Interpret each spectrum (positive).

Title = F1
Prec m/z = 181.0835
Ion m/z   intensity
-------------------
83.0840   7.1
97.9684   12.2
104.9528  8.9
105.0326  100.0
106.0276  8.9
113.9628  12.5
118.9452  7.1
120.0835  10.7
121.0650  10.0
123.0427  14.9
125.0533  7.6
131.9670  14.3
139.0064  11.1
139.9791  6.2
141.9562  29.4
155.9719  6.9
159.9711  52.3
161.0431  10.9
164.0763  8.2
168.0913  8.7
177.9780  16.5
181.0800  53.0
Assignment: Likely inorganic or metal-containing ion. A better scan would help confirm this. Estimated probability 0.78. Observed at 2.3 min.

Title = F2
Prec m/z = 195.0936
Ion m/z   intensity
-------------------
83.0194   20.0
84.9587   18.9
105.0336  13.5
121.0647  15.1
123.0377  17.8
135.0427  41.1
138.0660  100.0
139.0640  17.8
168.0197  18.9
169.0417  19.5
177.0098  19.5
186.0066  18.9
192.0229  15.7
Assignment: Formula: undetermined. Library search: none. Observed at 2.3 min.

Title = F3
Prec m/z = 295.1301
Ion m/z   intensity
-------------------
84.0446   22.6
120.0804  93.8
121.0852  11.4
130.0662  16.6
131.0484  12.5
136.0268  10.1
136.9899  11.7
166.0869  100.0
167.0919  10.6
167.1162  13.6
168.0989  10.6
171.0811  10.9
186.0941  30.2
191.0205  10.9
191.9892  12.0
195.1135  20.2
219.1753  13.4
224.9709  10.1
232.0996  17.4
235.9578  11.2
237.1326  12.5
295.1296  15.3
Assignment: Likely Glutamylphenylalanine, NC(CCC(=O)NC(Cc1ccccc1)C(=O)O)C(=O)O or a close isomer (C14H18N2O5, [M+H]+). Likely class: Carboxylic acids and derivatives. A better scan would help confirm this. Estimated probability 0.77. Observed at 2.3 min.
Annotated peaks: 84.0446 C4H6NO+ | 120.0804 C8H10N+ | 131.0484 C9H7O+ | 136.0268 C6H4N2O2+• | 166.0869 C9H12NO2+ | 171.0811 C12H11O+ | 191.0205 C9H5NO4+• | 195.1135 C10H15N2O2+ | 295.1296 C14H19N2O5+ precursor
Structure candidates for C14H18N2O5 [M+H]+, most likely first: Glutamylphenylalanine, NC(CCC(=O)NC(Cc1ccccc1)C(=O)O)C(=O)O, p=45% | other, p=55%

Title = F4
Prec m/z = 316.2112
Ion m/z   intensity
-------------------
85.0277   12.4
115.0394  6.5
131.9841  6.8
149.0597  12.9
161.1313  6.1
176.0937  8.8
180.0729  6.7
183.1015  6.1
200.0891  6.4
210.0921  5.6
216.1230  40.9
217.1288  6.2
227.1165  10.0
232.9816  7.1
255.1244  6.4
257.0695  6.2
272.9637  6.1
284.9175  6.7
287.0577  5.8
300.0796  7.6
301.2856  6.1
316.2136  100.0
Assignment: Best ion formula, uncertain: C16H30NO5+. Observed at 2.4 min.

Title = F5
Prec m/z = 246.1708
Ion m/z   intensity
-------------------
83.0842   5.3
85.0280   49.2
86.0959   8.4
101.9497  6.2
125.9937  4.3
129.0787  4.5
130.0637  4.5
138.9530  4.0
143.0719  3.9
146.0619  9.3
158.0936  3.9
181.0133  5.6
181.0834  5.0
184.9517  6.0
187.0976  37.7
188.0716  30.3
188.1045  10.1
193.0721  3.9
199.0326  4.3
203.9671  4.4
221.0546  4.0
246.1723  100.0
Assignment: Losses from the precursor: C3H9N to 187.0976. Fragments with one fitting formula: 86.0959 C5H12N+, 85.0280 C4H5O2+. Often a marker: 86.0959 (leucine or isoleucine immonium); isomers are possible. Formula: undetermined. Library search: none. Observed at 2.5 min.

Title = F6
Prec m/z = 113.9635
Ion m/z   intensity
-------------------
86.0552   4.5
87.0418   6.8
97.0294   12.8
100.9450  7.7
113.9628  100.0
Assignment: Likely inorganic or metal-containing ion. A better scan would help confirm this. Estimated probability 0.77. Observed at 2.5 min.

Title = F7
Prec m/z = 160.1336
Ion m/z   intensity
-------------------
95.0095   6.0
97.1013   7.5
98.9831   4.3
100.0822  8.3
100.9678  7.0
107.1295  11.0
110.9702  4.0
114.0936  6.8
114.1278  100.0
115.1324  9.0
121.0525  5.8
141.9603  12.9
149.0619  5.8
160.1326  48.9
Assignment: Ion formula C8H18NO2+; adduct and structure open. Likely class: Carboxylic acids and derivatives. A better scan would help confirm this. Estimated probability 0.98. Observed at 2.5 min.
Annotated peaks: 97.1013 C7H13+ (CH5NO2 lost) | 114.1278 C7H16N+ (CH2O2 lost) | 160.1326 C8H18NO2+ precursor

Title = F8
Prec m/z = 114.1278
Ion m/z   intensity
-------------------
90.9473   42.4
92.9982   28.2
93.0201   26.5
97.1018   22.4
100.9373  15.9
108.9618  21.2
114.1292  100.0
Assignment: Ion formula C7H16N+; adduct and structure open. Observed at 2.6 min.

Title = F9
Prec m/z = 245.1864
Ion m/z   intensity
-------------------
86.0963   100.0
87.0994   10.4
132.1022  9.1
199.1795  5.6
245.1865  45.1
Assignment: Ion C12H25N2O3+, likely [M+H]+ of C12H24N2O3; structure open. Likely class: Carboxylic acids and derivatives. A better scan would help confirm this. Estimated probability 0.83. Observed at 2.7 min.
Annotated peaks: 86.0963 C5H12N+ | 132.1022 C6H14NO2+ | 245.1865 C12H25N2O3+ precursor
Structure candidates for C12H24N2O3 [M+H]+, most likely first: Leucylleucine, CC(C)CC(N)C(=O)NC(CC(C)C)C(=O)O, p=9% | H-Leu-Ile-OH, CCC(C)C(NC(=O)C(N)CC(C)C)C(=O)O, p=8% | H-Ile-Leu-OH, CCC(C)C(N)C(=O)NC(CC(C)C)C(=O)O, p=3% | other, p=80%

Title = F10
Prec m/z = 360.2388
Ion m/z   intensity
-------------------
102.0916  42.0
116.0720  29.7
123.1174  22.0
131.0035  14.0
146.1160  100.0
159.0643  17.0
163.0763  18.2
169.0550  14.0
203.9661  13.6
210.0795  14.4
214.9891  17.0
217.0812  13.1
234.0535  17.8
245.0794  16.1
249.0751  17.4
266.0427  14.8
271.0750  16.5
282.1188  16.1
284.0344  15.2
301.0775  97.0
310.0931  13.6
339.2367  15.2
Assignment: Fragments with one fitting formula: 123.1174 C9H15+, 102.0916 C5H12NO+. Formula: undetermined. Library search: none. Observed at 2.8 min.

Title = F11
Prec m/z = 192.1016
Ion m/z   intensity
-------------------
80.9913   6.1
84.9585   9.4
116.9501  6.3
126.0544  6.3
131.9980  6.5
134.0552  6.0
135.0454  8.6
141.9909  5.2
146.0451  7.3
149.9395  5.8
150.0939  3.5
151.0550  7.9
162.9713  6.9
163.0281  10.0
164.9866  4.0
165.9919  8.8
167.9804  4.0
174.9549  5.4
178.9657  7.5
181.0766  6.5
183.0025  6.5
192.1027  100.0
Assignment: Best ion formula, uncertain: C11H14NO2+. A better scan would help confirm this. Observed at 2.8 min.

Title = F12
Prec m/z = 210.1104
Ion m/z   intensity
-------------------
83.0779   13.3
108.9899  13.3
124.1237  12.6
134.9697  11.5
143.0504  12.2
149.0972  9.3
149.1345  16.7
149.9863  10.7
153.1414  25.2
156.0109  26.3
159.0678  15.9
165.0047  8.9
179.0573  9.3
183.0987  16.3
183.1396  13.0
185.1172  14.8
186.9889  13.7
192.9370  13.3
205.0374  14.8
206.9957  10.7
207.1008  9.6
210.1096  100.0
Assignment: Ion formula C9H17NNaO3+; adduct and structure open. Another ion of the same compound would help confirm this. Much of the strong signal is not assigned to this ion. Observed at 2.8 min.

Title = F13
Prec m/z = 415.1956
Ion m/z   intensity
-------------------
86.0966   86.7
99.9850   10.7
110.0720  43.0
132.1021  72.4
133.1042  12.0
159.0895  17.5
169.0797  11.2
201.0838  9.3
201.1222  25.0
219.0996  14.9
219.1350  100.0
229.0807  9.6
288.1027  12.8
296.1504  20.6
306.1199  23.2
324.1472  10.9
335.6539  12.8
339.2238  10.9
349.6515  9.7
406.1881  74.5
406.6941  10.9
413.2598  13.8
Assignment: Fragments with one fitting formula: 132.1021 C6H14NO2+, 86.0966 C5H12N+. Often a marker: 86.0966 (leucine or isoleucine immonium); isomers are possible. Formula: undetermined. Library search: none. Observed at 2.9 min.

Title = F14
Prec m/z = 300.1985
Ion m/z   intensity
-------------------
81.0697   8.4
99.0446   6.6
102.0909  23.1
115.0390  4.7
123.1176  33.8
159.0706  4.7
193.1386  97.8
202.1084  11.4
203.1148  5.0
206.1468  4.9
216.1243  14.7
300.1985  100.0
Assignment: Fragments with one fitting formula: 99.0446 C5H7O2+, 81.0697 C6H9+. Formula: undetermined. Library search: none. Observed at 2.9 min.

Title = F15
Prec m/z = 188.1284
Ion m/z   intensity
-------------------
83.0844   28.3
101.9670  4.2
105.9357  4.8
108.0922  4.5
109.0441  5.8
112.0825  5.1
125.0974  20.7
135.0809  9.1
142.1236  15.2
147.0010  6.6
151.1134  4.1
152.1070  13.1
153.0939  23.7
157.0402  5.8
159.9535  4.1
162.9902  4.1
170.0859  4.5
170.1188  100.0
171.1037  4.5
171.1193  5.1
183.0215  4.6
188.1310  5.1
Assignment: Ion formula C9H18NO3+; adduct and structure open. A better scan would help confirm this. Observed at 2.9 min.

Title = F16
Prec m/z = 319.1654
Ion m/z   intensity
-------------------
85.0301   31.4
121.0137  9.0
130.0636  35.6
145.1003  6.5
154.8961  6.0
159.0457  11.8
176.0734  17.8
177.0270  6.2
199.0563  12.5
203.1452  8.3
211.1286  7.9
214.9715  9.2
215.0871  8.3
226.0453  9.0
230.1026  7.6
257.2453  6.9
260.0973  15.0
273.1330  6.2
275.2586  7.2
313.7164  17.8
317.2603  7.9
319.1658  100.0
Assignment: Best ion formula, uncertain: C17H23N2O4+. A better scan would help confirm this. Observed at 2.9 min.

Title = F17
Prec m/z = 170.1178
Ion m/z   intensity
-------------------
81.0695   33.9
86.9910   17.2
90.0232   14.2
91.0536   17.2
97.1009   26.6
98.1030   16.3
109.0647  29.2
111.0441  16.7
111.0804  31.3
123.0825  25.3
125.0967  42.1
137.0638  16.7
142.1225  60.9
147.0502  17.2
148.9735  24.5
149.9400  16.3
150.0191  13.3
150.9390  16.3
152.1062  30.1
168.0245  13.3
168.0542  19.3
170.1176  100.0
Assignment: Ion C9H16NO2+, likely [M+H]+ of C9H15NO2; structure open. Estimated probability 0.90. Observed at 2.9 min.
Annotated peaks: 81.0695 C6H9+ (C3H7NO2 lost) | 91.0536 C7H7+ (C2H9NO2 lost) | 97.1009 C7H13+ (C2H3NO2 lost) | 109.0647 C7H9O+ (C2H7NO lost) | 111.0441 C6H7O2+ (C3H9N lost) | 111.0804 C7H11O+ (C2H5NO lost) | 125.0967 C8H13O+ (CH3NO lost) | 142.1225 C8H16NO+ (CO lost) | 152.1062 C9H14NO+ (H2O lost) | 170.1176 C9H16NO2+ precursor
Structure candidates for C9H15NO2 [M+H]+, most likely first: Piperidione, CCC1(CC)C(=O)CCNC1=O, p=46% | N-[(Z)-(5,5-dimethyloxan-2-ylidene)methyl]formamide, CC1(C)CCC(=CNC=O)OC1, p=5% | other, p=49%

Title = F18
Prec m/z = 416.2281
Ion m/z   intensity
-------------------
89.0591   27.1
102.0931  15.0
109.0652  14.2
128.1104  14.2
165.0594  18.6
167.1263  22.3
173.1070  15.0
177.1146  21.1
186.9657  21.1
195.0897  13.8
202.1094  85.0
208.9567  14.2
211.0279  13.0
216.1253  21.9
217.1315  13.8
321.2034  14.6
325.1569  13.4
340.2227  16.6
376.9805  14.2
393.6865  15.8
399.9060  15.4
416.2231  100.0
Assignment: Fragments with one fitting formula: 173.1070 C11H13N2+, 109.0652 C7H9O+. Formula: undetermined. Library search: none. Observed at 2.9 min.

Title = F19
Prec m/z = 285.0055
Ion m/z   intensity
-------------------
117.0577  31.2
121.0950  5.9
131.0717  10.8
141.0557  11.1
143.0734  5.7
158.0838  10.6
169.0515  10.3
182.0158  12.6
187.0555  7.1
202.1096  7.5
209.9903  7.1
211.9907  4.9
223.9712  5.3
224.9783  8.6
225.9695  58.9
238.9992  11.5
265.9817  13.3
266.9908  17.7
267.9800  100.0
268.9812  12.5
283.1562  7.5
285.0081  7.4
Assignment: Losses from the precursor: NH3 to 267.9800, CH2O2 to 238.9992. Formula: undetermined. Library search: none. Observed at 3.0 min.

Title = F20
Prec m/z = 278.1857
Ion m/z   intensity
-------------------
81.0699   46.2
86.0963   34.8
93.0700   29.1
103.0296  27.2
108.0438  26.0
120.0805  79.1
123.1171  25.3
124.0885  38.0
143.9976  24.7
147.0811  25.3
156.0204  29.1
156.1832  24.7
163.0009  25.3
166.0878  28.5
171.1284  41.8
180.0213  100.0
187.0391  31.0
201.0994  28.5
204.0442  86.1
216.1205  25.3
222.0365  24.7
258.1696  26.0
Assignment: Fragments with one fitting formula: 123.1171 C9H15+, 120.0805 C8H10N+, 93.0700 C7H9+, 86.0963 C5H12N+, 81.0699 C6H9+. Often a marker: 120.0805 (phenylalanine immonium), 86.0963 (leucine or isoleucine immonium); isomers are possible. Formula: undetermined. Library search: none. Observed at 3.0 min.

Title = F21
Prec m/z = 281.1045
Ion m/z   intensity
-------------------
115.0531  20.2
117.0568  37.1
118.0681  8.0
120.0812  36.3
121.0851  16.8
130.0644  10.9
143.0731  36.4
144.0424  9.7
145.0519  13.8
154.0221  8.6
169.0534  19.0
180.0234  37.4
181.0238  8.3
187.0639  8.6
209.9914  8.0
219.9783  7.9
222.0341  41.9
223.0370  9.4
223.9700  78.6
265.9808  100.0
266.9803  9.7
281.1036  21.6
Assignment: Best ion formula, uncertain: C14H18ClN2O2+. A better scan would help confirm this. Much of the strong signal is not assigned to this ion. Observed at 3.0 min.

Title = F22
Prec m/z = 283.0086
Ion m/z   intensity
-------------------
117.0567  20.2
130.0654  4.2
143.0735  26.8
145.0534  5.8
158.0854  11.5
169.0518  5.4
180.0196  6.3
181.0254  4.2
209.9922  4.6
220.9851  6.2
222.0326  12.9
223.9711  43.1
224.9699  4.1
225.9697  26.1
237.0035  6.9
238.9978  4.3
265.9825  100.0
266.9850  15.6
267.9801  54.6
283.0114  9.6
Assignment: Best ion formula, uncertain: C11H12BrN2O2+. A better scan would help confirm this. Observed at 3.0 min.

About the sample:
Source: Homo sapiens
Acquired on: maXis 4G
Preparation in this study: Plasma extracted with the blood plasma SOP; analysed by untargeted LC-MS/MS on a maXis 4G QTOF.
Material: blood plasma
Clinical group: healthy
Title: Nobel twin study blood plasma
